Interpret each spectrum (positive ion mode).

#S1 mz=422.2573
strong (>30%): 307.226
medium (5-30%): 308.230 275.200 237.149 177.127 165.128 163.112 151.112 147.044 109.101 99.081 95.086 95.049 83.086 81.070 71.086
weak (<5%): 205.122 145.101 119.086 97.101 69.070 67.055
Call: Fragments with one fitting formula: 165.128 C11H17O+, 163.112 C11H15O+, 151.112 C10H15O+, 109.101 C8H13+, 99.081 C6H11O+, 95.086 C7H11+, 95.049 C6H7O+, 83.086 C6H11+, 81.070 C6H9+, 71.086 C5H11+. Ranked ion formulas (unconfirmed): C20H40NO6S+, score 0.36. Retention time: 245 s.

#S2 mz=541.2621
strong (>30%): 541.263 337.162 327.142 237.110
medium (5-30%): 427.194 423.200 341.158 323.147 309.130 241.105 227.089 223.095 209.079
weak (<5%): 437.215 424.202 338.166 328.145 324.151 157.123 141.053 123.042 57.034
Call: Ion C25H42NaO11+, likely [M+Na]+ of C25H42O11; structure open. Retention time: 252 s.
Fragment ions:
- m/z 57.034 C3H5O+
- m/z 123.042 C5H8NaO2+
- m/z 141.053 C5H10NaO3+
- m/z 157.123 C9H17O2+
- m/z 209.079 C9H14NaO4+
- m/z 223.095 C10H16NaO4+
- m/z 227.089 C9H16NaO5+
- m/z 237.110 C11H18NaO4+
- m/z 241.105 C10H18NaO5+
- m/z 309.130 C14H22NaO6+
- m/z 323.147 C15H24NaO6+
- m/z 327.142 C14H24NaO7+
- m/z 337.162 C16H26NaO6+
- m/z 427.194 C19H32NaO9+
- m/z 541.263 C25H42NaO11+ (precursor)

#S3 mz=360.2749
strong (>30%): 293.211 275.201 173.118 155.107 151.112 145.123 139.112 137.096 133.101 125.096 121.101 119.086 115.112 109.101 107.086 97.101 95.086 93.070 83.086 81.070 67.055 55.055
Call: Tentatively the lipid FA 18:2;O3 methyl ester (C19H34O5, [M+NH4]+). Retention time: 251 s.
Fragment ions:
- m/z 55.055 C4H7+
- m/z 67.055 C5H7+
- m/z 81.070 C6H9+
- m/z 83.086 C6H11+
- m/z 93.070 C7H9+
- m/z 95.086 C7H11+
- m/z 97.101 C7H13+
- m/z 107.086 C8H11+
- m/z 109.101 C8H13+
- m/z 115.112 C7H15O+
- m/z 119.086 C9H11+
- m/z 121.101 C9H13+
- m/z 125.096 C8H13O+
- m/z 133.101 C10H13+
- m/z 137.096 C9H13O+
- m/z 139.112 C9H15O+
- m/z 145.123 C8H17O2+
- m/z 151.112 C10H15O+
- m/z 155.107 C9H15O2+
- m/z 173.118 C9H17O3+
- m/z 275.201 C18H27O2+ (loss of CH11NO3)
- m/z 293.211 C18H29O3+ (loss of CH9NO2)

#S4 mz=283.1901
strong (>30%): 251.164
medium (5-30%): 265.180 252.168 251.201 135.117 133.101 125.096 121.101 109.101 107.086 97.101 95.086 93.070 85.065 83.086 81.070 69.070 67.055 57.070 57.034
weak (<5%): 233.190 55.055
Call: Ion C16H27O4+, likely [M+H]+ of C16H26O4; structure open. This scan alone may not settle the call. Retention time: 244 s.
Fragment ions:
- m/z 55.055 C4H7+
- m/z 57.034 C3H5O+
- m/z 57.070 C4H9+
- m/z 67.055 C5H7+
- m/z 69.070 C5H9+
- m/z 81.070 C6H9+
- m/z 83.086 C6H11+
- m/z 85.065 C5H9O+
- m/z 93.070 C7H9+
- m/z 95.086 C7H11+
- m/z 97.101 C7H13+
- m/z 107.086 C8H11+
- m/z 109.101 C8H13+
- m/z 121.101 C9H13+
- m/z 125.096 C8H13O+
- m/z 133.101 C10H13+
- m/z 135.117 C10H15+
- m/z 251.164 C15H23O3+ (loss of CH4O)
- m/z 265.180 C16H25O3+ (loss of H2O)

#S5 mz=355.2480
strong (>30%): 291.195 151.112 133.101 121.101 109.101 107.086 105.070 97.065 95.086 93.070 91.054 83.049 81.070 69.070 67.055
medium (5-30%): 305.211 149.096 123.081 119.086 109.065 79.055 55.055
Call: Ion C20H35O5+, likely [M+H]+ of C20H34O5; structure open. Retention time: 249 s.
Fragment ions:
- m/z 55.055 C4H7+
- m/z 67.055 C5H7+
- m/z 69.070 C5H9+
- m/z 79.055 C6H7+
- m/z 81.070 C6H9+
- m/z 83.049 C5H7O+
- m/z 91.054 C7H7+
- m/z 93.070 C7H9+
- m/z 95.086 C7H11+
- m/z 97.065 C6H9O+
- m/z 105.070 C8H9+
- m/z 107.086 C8H11+
- m/z 109.065 C7H9O+
- m/z 109.101 C8H13+
- m/z 119.086 C9H11+
- m/z 121.101 C9H13+
- m/z 123.081 C8H11O+
- m/z 133.101 C10H13+
- m/z 149.096 C10H13O+
- m/z 151.112 C10H15O+
- m/z 291.195 C18H27O3+ (loss of C2H8O2)
- m/z 305.211 C19H29O3+ (loss of CH6O2)

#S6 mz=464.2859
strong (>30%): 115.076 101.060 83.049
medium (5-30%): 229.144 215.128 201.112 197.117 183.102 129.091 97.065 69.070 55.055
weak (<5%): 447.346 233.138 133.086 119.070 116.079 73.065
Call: Tentatively CCCCC(O)CC(=O)OC(CCC)CC(=O)OC(CC)CC(=O)OC(C)CC(=O)O or a related isomer (C22H38O9, [M+NH4]+). Retention time: 250 s.
Fragment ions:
- m/z 55.055 C4H7+
- m/z 69.070 C5H9+
- m/z 73.065 C4H9O+
- m/z 83.049 C5H7O+
- m/z 97.065 C6H9O+
- m/z 101.060 C5H9O2+
- m/z 115.076 C6H11O2+
- m/z 129.091 C7H13O2+
- m/z 133.086 C6H13O3+
- m/z 183.102 C10H15O3+
- m/z 197.117 C11H17O3+
- m/z 201.112 C10H17O4+
- m/z 215.128 C11H19O4+
- m/z 229.144 C12H21O4+

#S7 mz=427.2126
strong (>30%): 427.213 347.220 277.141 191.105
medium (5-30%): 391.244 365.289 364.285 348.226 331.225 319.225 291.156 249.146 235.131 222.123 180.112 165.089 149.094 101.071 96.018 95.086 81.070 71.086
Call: Fragments with one fitting formula: 101.071 C4H9N2O+, 95.086 C7H11+, 81.070 C6H9+, 71.086 C5H11+. Retention time: 245 s.

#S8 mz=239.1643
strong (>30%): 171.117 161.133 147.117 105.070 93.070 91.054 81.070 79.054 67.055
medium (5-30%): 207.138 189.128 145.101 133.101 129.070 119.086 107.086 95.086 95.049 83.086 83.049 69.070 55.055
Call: Ion C14H23O3+, likely [M+H]+ of C14H22O3; structure open. Retention time: 246 s.
Fragment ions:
- m/z 55.055 C4H7+
- m/z 67.055 C5H7+
- m/z 69.070 C5H9+
- m/z 79.054 C6H7+
- m/z 81.070 C6H9+
- m/z 83.049 C5H7O+
- m/z 83.086 C6H11+
- m/z 91.054 C7H7+
- m/z 93.070 C7H9+
- m/z 95.049 C6H7O+
- m/z 95.086 C7H11+
- m/z 105.070 C8H9+
- m/z 107.086 C8H11+
- m/z 119.086 C9H11+
- m/z 129.070 C10H9+
- m/z 133.101 C10H13+
- m/z 145.101 C11H13+ (loss of C3H10O3)
- m/z 147.117 C11H15+ (loss of C3H8O3)
- m/z 161.133 C12H17+ (loss of C2H6O3)
- m/z 171.117 C13H15+ (loss of CH8O3)
- m/z 189.128 C13H17O+ (loss of CH6O2)
- m/z 207.138 C13H19O2+ (loss of CH4O)

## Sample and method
Source given for the study: environmental samples
Mass spectrometer: Q Exactive
Study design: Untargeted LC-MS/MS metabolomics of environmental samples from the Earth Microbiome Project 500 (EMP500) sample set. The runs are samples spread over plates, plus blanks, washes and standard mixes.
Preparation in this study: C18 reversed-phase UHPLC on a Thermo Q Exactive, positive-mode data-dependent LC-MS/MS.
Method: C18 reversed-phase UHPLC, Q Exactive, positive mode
Data set: EMP 500 Metabolomics
Keywords: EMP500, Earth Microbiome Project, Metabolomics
